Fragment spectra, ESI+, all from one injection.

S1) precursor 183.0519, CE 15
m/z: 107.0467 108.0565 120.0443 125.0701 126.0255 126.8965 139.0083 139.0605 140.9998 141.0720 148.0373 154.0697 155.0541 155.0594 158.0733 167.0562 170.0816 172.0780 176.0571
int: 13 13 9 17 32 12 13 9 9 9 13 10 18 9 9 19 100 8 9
Ion formula C6H7N4O3+; adduct and structure open. This scan alone may not settle the call. Much of the strong signal is not assigned to this ion. Retention 0.9 min.

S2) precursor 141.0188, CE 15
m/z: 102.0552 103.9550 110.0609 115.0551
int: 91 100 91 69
Tentative composition C6H5O4+. Much of the strong signal is not assigned to this ion. The spectrum may be mixed. Retention 1.6 min.

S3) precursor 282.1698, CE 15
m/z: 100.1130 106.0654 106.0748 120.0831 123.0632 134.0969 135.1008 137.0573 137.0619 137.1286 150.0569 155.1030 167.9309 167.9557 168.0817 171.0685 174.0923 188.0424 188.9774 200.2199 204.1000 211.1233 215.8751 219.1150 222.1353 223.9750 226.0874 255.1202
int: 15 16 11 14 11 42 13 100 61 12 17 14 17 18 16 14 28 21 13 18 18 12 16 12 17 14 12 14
Tentative composition C15H24NO4+. Much of the strong signal is not assigned to this ion. Retention 2.6 min.

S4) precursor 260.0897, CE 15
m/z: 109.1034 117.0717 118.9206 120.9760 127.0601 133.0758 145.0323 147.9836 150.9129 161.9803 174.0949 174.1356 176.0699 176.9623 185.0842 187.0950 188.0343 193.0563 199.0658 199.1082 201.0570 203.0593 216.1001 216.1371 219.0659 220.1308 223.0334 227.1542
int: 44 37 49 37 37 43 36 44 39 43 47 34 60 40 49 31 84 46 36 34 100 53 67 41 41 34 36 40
Losses from the precursor: CO2 to 216.1001. The spectrum may be mixed. Retention 2.8 min.

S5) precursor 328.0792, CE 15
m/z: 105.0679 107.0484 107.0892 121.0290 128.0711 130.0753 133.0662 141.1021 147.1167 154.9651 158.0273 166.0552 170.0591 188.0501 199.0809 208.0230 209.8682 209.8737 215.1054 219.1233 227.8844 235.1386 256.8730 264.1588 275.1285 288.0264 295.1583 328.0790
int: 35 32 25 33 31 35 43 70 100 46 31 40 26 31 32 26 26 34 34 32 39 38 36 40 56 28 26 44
No confident match or formula. The spectrum may be mixed. Retention 3.0 min.

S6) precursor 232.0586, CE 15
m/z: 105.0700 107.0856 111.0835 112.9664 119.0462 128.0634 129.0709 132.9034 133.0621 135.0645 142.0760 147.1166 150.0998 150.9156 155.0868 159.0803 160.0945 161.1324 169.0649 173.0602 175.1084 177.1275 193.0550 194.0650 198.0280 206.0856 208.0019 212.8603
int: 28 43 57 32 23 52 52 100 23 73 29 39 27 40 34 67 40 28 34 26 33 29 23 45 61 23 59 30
Fragments with one fitting formula: 155.0868 C12H11+, 107.0856 C8H11+, 105.0700 C8H9+. Retention 3.6 min.

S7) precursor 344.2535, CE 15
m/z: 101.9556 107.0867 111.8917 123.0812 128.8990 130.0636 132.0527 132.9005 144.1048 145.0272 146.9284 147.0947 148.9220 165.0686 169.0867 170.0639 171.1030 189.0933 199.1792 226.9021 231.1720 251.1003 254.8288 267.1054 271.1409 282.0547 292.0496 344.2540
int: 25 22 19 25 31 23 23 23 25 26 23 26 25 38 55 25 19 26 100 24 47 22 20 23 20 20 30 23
Fragments with one fitting formula: 107.0867 C8H11+. Candidate ion formulas, none certain: C17H34N3O4+ 0.17. Retention 4.1 min.

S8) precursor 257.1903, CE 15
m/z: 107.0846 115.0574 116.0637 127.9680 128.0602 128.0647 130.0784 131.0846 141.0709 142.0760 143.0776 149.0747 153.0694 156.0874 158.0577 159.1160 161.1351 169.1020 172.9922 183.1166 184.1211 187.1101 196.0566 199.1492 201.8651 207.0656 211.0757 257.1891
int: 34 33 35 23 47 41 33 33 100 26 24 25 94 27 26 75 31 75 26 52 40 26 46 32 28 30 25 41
Tentative composition C18H25O+. Much of the strong signal is not assigned to this ion. Retention 4.5 min.

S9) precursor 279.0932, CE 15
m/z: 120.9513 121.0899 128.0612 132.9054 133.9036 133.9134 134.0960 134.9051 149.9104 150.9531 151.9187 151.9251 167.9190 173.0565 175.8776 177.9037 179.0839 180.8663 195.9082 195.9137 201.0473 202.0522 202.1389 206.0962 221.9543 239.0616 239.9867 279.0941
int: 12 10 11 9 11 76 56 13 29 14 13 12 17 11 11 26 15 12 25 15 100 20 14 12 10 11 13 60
Tentatively Triphenylphosphine oxide, O=P(c1ccccc1)(c1ccccc1)c1ccccc1 (C18H15OP, [M+H]+). Much of the strong signal is not assigned to this ion. The spectrum may be mixed. Retention 5.4 min.

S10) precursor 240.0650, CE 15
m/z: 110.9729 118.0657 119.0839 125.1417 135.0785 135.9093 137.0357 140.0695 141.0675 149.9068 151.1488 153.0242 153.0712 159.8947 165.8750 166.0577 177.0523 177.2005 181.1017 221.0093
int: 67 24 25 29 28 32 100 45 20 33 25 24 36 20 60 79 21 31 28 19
Fragments with one fitting formula: 118.0657 C8H8N+. Retention 5.6 min.

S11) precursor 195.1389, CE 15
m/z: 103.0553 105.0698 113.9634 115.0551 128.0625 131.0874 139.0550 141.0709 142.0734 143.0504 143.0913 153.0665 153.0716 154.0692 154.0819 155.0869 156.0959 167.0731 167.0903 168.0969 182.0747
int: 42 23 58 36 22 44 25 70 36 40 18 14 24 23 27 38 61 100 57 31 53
Fragments with one fitting formula: 105.0698 C8H9+. The spectrum may be mixed. Retention 6.4 min.

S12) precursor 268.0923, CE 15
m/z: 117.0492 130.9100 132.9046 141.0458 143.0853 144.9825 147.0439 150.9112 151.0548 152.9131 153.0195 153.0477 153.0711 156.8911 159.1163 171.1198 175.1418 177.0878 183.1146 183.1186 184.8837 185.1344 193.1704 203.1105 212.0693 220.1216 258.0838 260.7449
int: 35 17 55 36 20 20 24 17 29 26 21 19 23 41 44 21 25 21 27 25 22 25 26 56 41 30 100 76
Unassigned. Retention 6.9 min.

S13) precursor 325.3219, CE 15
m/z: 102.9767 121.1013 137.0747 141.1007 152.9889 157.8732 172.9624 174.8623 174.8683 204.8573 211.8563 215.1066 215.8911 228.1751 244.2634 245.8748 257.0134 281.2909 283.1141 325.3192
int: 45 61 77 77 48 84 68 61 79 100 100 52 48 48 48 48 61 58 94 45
Ion formula C20H41N2O+; adduct and structure open. This scan alone may not settle the call. Much of the strong signal is not assigned to this ion. Retention 8.2 min.

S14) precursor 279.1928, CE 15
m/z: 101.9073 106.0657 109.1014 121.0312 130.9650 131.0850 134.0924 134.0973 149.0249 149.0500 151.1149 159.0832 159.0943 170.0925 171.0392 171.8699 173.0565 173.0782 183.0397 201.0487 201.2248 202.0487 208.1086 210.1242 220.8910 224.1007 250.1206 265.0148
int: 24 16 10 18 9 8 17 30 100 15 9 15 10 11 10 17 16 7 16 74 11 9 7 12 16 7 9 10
Fragments with one fitting formula: 109.1014 C8H13+. The spectrum may be mixed. Retention 8.9 min.

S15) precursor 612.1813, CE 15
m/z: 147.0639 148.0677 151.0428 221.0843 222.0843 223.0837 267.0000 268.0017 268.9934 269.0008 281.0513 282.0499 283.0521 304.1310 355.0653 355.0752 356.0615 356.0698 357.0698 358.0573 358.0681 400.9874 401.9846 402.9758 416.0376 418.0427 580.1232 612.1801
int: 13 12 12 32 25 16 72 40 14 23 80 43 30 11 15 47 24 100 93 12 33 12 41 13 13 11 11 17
Likely siloxane background ion. This scan alone may not settle the call. Retention 12.3 min.

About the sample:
MS platform: Waters SYNAPT G2-S
